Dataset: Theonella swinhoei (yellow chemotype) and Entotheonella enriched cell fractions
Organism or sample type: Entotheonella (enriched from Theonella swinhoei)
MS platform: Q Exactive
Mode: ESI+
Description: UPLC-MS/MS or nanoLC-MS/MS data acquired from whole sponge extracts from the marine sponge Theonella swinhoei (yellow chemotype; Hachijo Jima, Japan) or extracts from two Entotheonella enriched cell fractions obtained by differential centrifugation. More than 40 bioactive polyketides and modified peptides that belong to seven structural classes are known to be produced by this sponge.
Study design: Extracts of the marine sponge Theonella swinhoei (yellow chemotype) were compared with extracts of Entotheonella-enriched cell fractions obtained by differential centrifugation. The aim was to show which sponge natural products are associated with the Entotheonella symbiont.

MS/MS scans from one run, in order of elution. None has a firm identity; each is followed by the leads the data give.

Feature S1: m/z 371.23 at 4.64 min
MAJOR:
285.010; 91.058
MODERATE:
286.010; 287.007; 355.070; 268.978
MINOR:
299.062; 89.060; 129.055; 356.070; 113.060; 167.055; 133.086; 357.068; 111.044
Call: Likely siloxane background ion. Confidence 0.95.

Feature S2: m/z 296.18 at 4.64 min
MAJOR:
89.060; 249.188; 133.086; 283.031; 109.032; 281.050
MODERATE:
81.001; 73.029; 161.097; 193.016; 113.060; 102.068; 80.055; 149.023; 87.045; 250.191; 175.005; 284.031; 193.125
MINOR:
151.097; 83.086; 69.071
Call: Fragments with one fitting formula: 89.060 C4H9O2+, 87.045 C4H7O2+, 83.086 C6H11+, 73.029 C3H5O2+, 69.071 C5H9+. Formula: undetermined. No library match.

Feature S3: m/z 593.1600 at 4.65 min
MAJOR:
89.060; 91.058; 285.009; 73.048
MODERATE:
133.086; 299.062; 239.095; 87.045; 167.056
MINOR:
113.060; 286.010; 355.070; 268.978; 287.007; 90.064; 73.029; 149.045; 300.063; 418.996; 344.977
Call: Fragments with one fitting formula: 113.060 C6H9O2+, 89.060 C4H9O2+, 87.045 C4H7O2+. Formula: undetermined. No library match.
